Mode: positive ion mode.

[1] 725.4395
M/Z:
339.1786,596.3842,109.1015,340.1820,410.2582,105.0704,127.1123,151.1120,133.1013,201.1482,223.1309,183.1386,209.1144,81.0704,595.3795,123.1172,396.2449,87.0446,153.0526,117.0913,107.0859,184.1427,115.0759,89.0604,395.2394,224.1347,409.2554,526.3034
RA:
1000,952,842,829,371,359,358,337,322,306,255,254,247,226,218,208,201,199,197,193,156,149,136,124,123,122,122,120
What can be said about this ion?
By mass alone: 151.1120 C10H15O+, 133.1013 C10H13+, 127.1123 C8H15O+, 123.1172 C9H15+, 117.0913 C6H13O2+, 115.0759 C6H11O2+, 109.1015 C8H13+, 107.0859 C8H11+, 105.0704 C8H9+, 89.0604 C4H9O2+, 87.0446 C4H7O2+, 81.0704 C6H9+. Formula: undetermined. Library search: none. Retention 13.6 min.

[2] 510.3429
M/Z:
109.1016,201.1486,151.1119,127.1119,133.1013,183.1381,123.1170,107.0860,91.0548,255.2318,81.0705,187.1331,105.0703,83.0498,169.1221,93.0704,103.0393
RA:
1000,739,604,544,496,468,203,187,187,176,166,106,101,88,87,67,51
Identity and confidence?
Tentative composition C28H48NO7+. (p = 0.86). Retention 13.7 min.
Annotated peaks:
  81.0705 C6H9+
  83.0498 C5H7O+
  91.0548 C7H7+
  93.0704 C7H9+
  103.0393 C4H7O3+
  105.0703 C8H9+
  107.0860 C8H11+
  109.1016 C8H13+
  123.1170 C9H15+
  127.1119 C8H15O+
  133.1013 C10H13+
  151.1119 C10H15O+
  169.1221 C10H17O2+
  183.1381 C11H19O2+
  187.1331 C10H19O3+
  201.1486 C11H21O3+
  255.2318 C16H31O2+

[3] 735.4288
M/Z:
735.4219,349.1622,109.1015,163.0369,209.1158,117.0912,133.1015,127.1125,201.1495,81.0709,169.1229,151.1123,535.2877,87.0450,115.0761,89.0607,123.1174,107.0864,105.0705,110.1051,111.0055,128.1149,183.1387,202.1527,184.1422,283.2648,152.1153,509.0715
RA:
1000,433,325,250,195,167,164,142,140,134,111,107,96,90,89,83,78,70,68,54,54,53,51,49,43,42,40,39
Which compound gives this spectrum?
By mass alone: 169.1229 C10H17O2+, 151.1123 C10H15O+, 133.1015 C10H13+, 127.1125 C8H15O+, 123.1174 C9H15+, 117.0912 C6H13O2+, 115.0761 C6H11O2+, 109.1015 C8H13+, 107.0864 C8H11+, 105.0705 C8H9+. Ranked ion formulas (unconfirmed): C38H64NaO12+ (score 0.26, explains 84%). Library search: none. Retention 13.7 min.

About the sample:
Source given for the study: Streptomyces
Acquired on: Q Exactive
Genotype: wild type
Extract: methanol
Title: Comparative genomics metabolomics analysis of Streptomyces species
